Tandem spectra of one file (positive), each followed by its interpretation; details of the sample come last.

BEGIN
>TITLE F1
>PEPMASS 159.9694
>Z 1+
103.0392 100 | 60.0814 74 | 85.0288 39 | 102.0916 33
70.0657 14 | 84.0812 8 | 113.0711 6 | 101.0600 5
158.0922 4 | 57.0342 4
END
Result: Reads as inorganic or metal-containing ion. A better scan would help confirm this. Retention time: 14 s.

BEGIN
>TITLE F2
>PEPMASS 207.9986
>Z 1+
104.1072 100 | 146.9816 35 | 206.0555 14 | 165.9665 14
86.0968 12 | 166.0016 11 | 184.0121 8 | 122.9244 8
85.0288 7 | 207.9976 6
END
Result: Unknown. Retention time: 17 s.

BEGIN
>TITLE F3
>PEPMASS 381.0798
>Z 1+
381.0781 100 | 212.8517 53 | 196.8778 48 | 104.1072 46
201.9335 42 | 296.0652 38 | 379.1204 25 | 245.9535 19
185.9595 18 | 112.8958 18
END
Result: Reads as inorganic or metal-containing ion. Retention time: 18 s.

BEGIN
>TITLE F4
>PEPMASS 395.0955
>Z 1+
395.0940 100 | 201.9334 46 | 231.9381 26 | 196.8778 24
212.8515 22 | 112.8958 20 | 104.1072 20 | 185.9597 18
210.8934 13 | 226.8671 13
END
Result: Low-mass fragments fit 104.1072 C5H14NO+. Commonly read as 104.1072 (choline), though other structures fit. Retention time: 18 s.

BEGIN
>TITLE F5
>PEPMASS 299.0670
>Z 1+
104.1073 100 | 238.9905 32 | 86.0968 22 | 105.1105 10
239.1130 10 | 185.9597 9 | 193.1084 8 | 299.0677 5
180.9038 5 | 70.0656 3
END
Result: Low-mass fragments fit 86.0968 C5H12N+. Commonly read as 86.0968 (leucine or isoleucine immonium), though other structures fit. Retention time: 19 s.

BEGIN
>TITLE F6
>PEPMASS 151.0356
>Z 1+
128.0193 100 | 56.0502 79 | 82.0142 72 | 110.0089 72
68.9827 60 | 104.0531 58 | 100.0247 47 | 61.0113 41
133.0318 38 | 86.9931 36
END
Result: Not annotated. Retention time: 19 s.

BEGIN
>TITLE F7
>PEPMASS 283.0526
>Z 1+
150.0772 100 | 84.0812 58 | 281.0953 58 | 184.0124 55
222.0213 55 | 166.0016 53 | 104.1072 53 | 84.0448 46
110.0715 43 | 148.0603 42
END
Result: Low-mass fragments fit 84.0448 C4H6NO+. Commonly read as 84.0448 (glutamate or glutamine fragment), though other structures fit. Retention time: 21 s.

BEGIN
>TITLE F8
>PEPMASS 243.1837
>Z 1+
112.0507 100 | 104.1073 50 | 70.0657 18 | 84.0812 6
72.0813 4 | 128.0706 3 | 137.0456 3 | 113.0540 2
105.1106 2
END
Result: Low-mass fragments fit 112.0507 C4H6N3O+, 104.1073 C5H14NO+, 84.0812 C5H10N+, 70.0657 C4H8N+. Commonly read as 104.1073 (choline), 70.0657 (proline immonium), though other structures fit. Retention time: 22 s.

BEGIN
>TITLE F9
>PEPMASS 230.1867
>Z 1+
100.0760 100 <C5H10NO+> | 70.0657 74 <C4H8N+> | 230.1858 54 <C11H24N3O2+ precursor> | 85.0288 34 <C4H5O2+>
84.0812 30 <C5H10N+> | 142.0862 27 <C7H12NO2+> | 72.0813 19 <C4H10N+> | 127.0324 18
60.0814 17 <C3H10N+> | 58.0658 10 <C3H8N+>
END
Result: Best ion formula, uncertain: C11H24N3O2+. Retention time: 23 s.
Possible structures for C11H24N3O2 [M]+ (probability): CC(=O)NCCCCNC(=O)C[N+](C)(C)C (in silico) 0.14; none of these 0.86

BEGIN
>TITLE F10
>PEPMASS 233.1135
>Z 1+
85.0288 100 <C4H5O2+> | 86.0968 59 <C5H12N+> | 72.0813 41 <C4H10N+> | 84.0812 31 <C5H10N+>
70.0657 29 <C4H8N+> | 84.0448 12 <C4H6NO+> | 173.0804 12 <C8H13O4+> | 104.1072 9 <C5H14NO+>
60.0814 9 <C3H10N+> | 60.0451 8 <C2H6NO+>
END
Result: Likely formula C9H16N2O5 ([M+H]+, ion C9H17N2O5+). Retention time: 25 s.

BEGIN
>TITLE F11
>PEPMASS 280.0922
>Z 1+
70.0657 100 <C4H8N+> | 221.0181 85 <C5H11NaO6P+> | 104.1072 74 <C5H14NO+ choline> | 84.0812 69 <C5H10N+>
280.0913 64 <C8H20NNaO6P+ precursor> | 84.0448 61 <C4H6NO+> | 120.0808 51 <C8H10N+> | 72.0813 38 <C4H10N+>
86.0968 37 <C5H12N+> | 130.0498 25 <C5H8NO3+>
END
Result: Likely Glycero-3-phosphocholine, C[N+](C)(C)CCOP(=O)([O-])OCC(O)CO (C8H20NO6P, [M+Na]+). Likely class: Glycerophospholipids. A better scan would help confirm this. Retention time: 26 s.
Possible structures for C8H20NO6P [M+Na]+ (probability): Glycero-3-phosphocholine, C[N+](C)(C)CCOP(=O)([O-])OCC(O)CO 0.76; beta-glycerylphosphocholine, C[N+](C)(C)CCOP(=O)([O-])OC(CO)CO 0.11; none of these 0.13

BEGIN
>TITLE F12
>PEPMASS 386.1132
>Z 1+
134.0270 100 <C4H8NO2S+> | 137.0457 59 | 88.0219 59 <C3H6NS+> | 70.0657 46 <C4H8N+>
84.0812 28 <C5H10N+> | 252.0720 18 <C9H10N5O4+> | 132.0767 18 <C4H10N3O2+> | 250.0738 18
86.0968 13 <C5H12N+> | 118.0864 11 <C5H12NO2+>
END
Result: Likely NC(CCSCC1OC(n2cnc3c(O)ncnc32)C(O)C1O)C(=O)O (C14H19N5O6S, [M+H]+). Retention time: 27 s.
Possible structures for C14H19N5O6S [M+H]+ (probability): NC(CCSCC1OC(n2cnc3c(O)ncnc32)C(O)C1O)C(=O)O 0.73; none of these 0.27

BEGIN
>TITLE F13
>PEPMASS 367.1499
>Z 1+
147.1167 100 <C11H15+> | 81.0703 94 <C6H9+> | 70.0657 94 <C4H8N+> | 95.0858 90 <C7H11+>
109.1013 80 <C8H13+> | 161.1322 73 <C12H17+> | 135.1167 64 <C10H15+> | 84.0812 57 <C5H10N+>
67.0548 49 <C5H7+> | 69.0705 48 <C5H9+>
END
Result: Best ion formula, uncertain: C17H23N2O7+. A better scan would help confirm this. Retention time: 31 s.

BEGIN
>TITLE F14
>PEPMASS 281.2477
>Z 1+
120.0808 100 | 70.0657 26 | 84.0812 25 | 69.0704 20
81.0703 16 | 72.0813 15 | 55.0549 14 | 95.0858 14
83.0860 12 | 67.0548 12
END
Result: Low-mass fragments fit 95.0858 C7H11+, 83.0860 C6H11+, 81.0703 C6H9+, 72.0813 C4H10N+, 70.0657 C4H8N+, 69.0704 C5H9+, 67.0548 C5H7+, 55.0549 C4H7+. Commonly read as 70.0657 (proline immonium), though other structures fit. Retention time: 39 s.

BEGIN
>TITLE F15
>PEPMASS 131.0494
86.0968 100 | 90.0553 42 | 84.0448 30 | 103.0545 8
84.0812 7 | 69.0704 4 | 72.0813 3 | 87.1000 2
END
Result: Low-mass fragments fit 103.0545 C8H7+, 84.0812 C5H10N+. Retention time: 40 s.

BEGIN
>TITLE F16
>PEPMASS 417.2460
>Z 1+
86.0968 100 <C5H12N+> | 70.0657 85 <C4H8N+> | 417.2447 84 <C17H33N6O6+ precursor> | 130.0498 35 <C5H8NO3+>
84.0812 32 <C5H10N+> | 84.0448 28 <C4H6NO+> | 72.0813 23 <C4H10N+> | 175.1190 17 <C6H15N4O2+>
116.0708 15 <C5H10NO2+> | 129.1021 15 <C6H13N2O+>
END
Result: Likely formula C17H32N6O6 ([M+H]+, ion C17H33N6O6+). Likely class: Polypeptides. Retention time: 45 s.
Possible structures for C17H32N6O6 [M+H]+ (probability): glutamylisoleucylarginine, CCC(C)C(NC(=O)C(N)CCC(=O)O)C(=O)NC(CCCN=C(N)N)C(=O)O 0.30; glutamylleucylarginine, CC(C)CC(NC(=O)C(N)CCC(=O)O)C(=O)NC(CCCN=C(N)N)C(=O)O 0.03; none of these 0.67

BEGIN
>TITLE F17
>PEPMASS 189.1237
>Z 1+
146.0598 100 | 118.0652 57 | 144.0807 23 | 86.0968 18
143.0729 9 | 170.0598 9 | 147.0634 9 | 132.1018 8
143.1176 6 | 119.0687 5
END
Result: Likely formula C8H16N2O3 ([M+H]+, ion C8H17N2O3+). Some main peaks are unassigned, so the spectrum may be mixed. Retention time: 61 s.

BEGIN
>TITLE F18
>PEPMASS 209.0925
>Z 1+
70.0657 100 <C4H8N+> | 84.0812 49 <C5H10N+> | 86.0968 47 | 81.0703 40 <C6H9+>
146.0599 40 <C9H8NO+> | 94.0655 39 <C6H8N+> | 67.0548 34 <C5H7+> | 56.9655 33
72.0813 32 <C4H10N+> | 187.9164 31
END
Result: Best ion formula, uncertain: C10H13N2O3+. Retention time: 66 s.

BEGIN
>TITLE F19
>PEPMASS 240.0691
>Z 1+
151.0210 100 <C8H7OS+> | 57.0706 29 <C4H9+> | 95.0859 26 <C7H11+> | 70.0656 26 <C4H8N+>
240.0683 23 <C11H14NO3S+ precursor> | 81.0703 23 <C6H9+> | 84.0812 19 <C5H10N+> | 67.0548 19 <C5H7+>
69.0703 17 <C5H9+> | 72.0813 17 <C4H10N+>
END
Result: Best ion formula, uncertain: C11H14NO3S+. This spectrum alone may not be enough to confirm it. Retention time: 72 s.
Possible structures for C11H13NO3S [M+H]+ (probability): O=C(O)C1CSC(Cc2ccc(O)cc2)N1 (in silico) 0.11; none of these 0.89

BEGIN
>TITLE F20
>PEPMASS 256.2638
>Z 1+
256.2629 100 <C16H34NO+ precursor> | 104.1072 53 <C5H14NO+> | 70.0657 26 <C4H8N+> | 57.0706 25 <C4H9+>
69.0704 22 <C5H9+> | 84.0812 21 <C5H10N+> | 86.0968 17 <C5H12N+> | 55.0550 17 <C4H7+>
81.0704 16 <C6H9+> | 83.0860 16 <C6H11+>
END
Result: Likely formula C16H33NO ([M+H]+, ion C16H34NO+). A better scan would help confirm this. Retention time: 94 s.
Possible structures for C16H33NO [M+H]+ (probability): Palmitamide, CCCCCCCCCCCCCCCC(N)=O 0.25; none of these 0.75

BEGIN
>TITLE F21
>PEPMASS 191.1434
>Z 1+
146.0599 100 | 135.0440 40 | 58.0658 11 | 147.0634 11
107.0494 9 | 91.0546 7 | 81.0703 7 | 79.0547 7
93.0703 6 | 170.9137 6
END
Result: Ion formula C13H19O+; adduct and structure open. Another ion of the same compound would help confirm this. Some main peaks are unassigned, so the spectrum may be mixed. Retention time: 110 s.

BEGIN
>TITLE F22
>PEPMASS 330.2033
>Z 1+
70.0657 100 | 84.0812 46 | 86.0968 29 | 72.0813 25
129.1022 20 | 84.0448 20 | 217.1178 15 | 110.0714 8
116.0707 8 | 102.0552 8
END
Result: Low-mass fragments fit 116.0707 C5H10NO2+, 110.0714 C5H8N3+, 102.0552 C4H8NO2+, 86.0968 C5H12N+, 84.0812 C5H10N+, 84.0448 C4H6NO+, 72.0813 C4H10N+, 70.0657 C4H8N+. Commonly read as 86.0968 (leucine or isoleucine immonium), 84.0812 (lysine or pipecolate immonium), 84.0448 (glutamate or glutamine fragment), though other structures fit. Tentative formulas, best first: C15H28N3O5+ (97% of fragment height). Retention time: 122 s.

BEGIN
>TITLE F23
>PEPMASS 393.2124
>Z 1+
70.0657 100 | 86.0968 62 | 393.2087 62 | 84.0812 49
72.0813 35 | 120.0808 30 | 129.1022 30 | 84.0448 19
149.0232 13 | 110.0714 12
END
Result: Low-mass fragments fit 120.0808 C8H10N+, 110.0714 C5H8N3+, 86.0968 C5H12N+, 84.0812 C5H10N+, 84.0448 C4H6NO+, 72.0813 C4H10N+, 70.0657 C4H8N+. Commonly read as 120.0808 (phenylalanine immonium), 86.0968 (leucine or isoleucine immonium), 84.0812 (lysine or pipecolate immonium), though other structures fit. Retention time: 134 s.

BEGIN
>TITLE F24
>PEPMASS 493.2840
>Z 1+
493.2802 100 <C28H37N4O4+ precursor> | 70.0657 78 <C4H8N+> | 84.0811 43 <C5H10N+> | 265.0852 42
119.0491 40 <C8H7O+> | 155.1176 36 <C8H15N2O+> | 120.0571 34 <C8H8O+•> | 86.0968 32 <C5H12N+>
72.0813 23 <C4H10N+> | 91.0545 20 <C7H7+>
END
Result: Best ion formula, uncertain: C28H37N4O4+. Retention time: 135 s.
Possible structures for C28H36N4O4 [M+H]+ (probability): O=C1C2c3cc(ccc3OC2c2ccc(O)cc2)C2CC(O)=NCCCN1CCCCNCCCN2 0.21; none of these 0.79

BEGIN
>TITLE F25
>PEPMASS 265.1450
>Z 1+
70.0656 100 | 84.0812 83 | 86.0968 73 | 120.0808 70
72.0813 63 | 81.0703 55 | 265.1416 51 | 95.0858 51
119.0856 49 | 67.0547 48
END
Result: Low-mass fragments fit 120.0808 C8H10N+, 119.0856 C9H11+, 95.0858 C7H11+, 81.0703 C6H9+, 72.0813 C4H10N+, 70.0656 C4H8N+, 67.0547 C5H7+. Commonly read as 120.0808 (phenylalanine immonium), 70.0656 (proline immonium), though other structures fit. Tentative formulas, best first: C16H17N4+ (79% of fragment height). Retention time: 136 s.

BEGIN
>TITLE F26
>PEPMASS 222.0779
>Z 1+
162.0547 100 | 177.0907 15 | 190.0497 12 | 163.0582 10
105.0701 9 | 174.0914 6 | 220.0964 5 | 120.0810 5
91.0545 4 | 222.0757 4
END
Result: Low-mass fragments fit 120.0810 C8H10N+, 105.0701 C8H9+. Retention time: 141 s.

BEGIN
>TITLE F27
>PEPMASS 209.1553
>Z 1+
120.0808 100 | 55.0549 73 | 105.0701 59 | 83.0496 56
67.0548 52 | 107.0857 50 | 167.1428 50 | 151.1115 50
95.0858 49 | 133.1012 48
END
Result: Low-mass fragments fit 133.1012 C10H13+, 107.0857 C8H11+, 105.0701 C8H9+, 95.0858 C7H11+, 83.0496 C5H7O+, 67.0548 C5H7+, 55.0549 C4H7+. Retention time: 143 s.

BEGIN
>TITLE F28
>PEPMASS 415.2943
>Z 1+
70.0657 100 <C4H8N+> | 86.0968 99 <C5H12N+> | 84.0812 32 <C5H10N+> | 72.0813 23 <C4H10N+>
170.0596 22 <C11H8NO+> | 181.0493 17 <C9H9O4+> | 129.1022 16 <C6H13N2O+> | 159.0915 15 <C10H11N2+>
229.1543 15 <C11H21N2O3+> | 84.0448 14 <C4H6NO+>
END
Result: Likely formula C20H38N4O5 ([M+H]+, ion C20H39N4O5+). Retention time: 143 s.

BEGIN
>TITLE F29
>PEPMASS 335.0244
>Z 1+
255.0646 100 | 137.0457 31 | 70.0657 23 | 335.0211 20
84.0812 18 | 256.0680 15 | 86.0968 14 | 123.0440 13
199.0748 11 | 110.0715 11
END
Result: Low-mass fragments fit 110.0715 C5H8N3+, 86.0968 C5H12N+, 84.0812 C5H10N+, 70.0657 C4H8N+. Commonly read as 84.0812 (lysine or pipecolate immonium), 70.0657 (proline immonium), though other structures fit. Retention time: 144 s.

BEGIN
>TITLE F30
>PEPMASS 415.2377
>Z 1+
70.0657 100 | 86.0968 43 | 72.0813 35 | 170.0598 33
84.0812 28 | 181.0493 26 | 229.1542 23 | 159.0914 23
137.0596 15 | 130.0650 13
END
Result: Low-mass fragments fit 159.0914 C10H11N2+, 130.0650 C9H8N+, 86.0968 C5H12N+, 84.0812 C5H10N+, 72.0813 C4H10N+, 70.0657 C4H8N+. Commonly read as 159.0914 (tryptophan immonium), 86.0968 (leucine or isoleucine immonium), 84.0812 (lysine or pipecolate immonium), though other structures fit. Tentative formulas, best first: C19H35N4O4S+ (96% of fragment height). Retention time: 145 s.

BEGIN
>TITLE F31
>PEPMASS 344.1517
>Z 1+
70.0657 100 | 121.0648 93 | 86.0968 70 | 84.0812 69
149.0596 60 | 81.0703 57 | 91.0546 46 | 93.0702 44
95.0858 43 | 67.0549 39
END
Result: Tentative formulas, best first: C16H26NO5S+ (100% of fragment height). Under C16H26NO5S+: assigned ions: 149.0596 C9H9O2+, 121.0648 C8H9O+, 95.0858 C7H11+, 93.0702 C7H9+, 91.0546 C7H7+, 86.0968 C5H12N+, 84.0812 C5H10N+, 81.0703 C6H9+, 70.0657 C4H8N+, 67.0549 C5H7+. Retention time: 146 s.

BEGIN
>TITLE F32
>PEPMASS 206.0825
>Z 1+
146.0599 100 <C9H8NO+> | 85.0288 17 <C4H5O2+> | 174.0546 10 <C10H8NO2+> | 84.9601 9
147.0633 9 | 91.0545 8 <C7H7+> | 105.0700 6 <C8H9+> | 95.0858 6
89.0601 5 | 60.0451 5 <C2H6NO+>
END
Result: Likely formula C11H11NO3 ([M+H]+, ion C11H12NO3+). A better scan would help confirm this. Retention time: 147 s.
Possible structures for C11H11NO3 [M+H]+ (probability): N-Cinnamoylglycine, O=C(O)CNC(=O)C=Cc1ccccc1 0.14; none of these 0.86

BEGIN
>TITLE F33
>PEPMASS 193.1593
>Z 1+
133.1012 100 <C10H13+> | 175.1480 90 <C13H19+> | 135.0440 65 | 119.0856 59 <C9H11+>
105.0701 39 <C8H9+> | 93.0703 38 <C7H9+> | 79.0547 38 <C6H7+> | 135.1168 36 <C10H15+>
95.0859 35 <C7H11+> | 81.0704 29 <C6H9+>
END
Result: Likely formula C13H20O ([M+H]+, ion C13H21O+). Retention time: 153 s.

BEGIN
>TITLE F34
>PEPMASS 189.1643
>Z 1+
130.0651 100 | 133.1011 68 <C10H13+> | 119.0856 59 <C9H11+> | 91.0546 51 <C7H7+>
189.1637 46 <C14H21+ precursor> | 105.0701 44 <C8H9+> | 55.0186 15 | 105.9632 14
172.0753 14 | 107.0858 14 <C8H11+>
END
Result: Ion formula C14H21+; adduct and structure open. Retention time: 153 s.

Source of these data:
Organism: Mus musculus
Instrument: Q Exactive Plus
Health: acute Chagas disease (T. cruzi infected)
Material: large intestine tissue
Intestine segment position: B
Treatment: vehicle
Time: 10 days of treatment
Title: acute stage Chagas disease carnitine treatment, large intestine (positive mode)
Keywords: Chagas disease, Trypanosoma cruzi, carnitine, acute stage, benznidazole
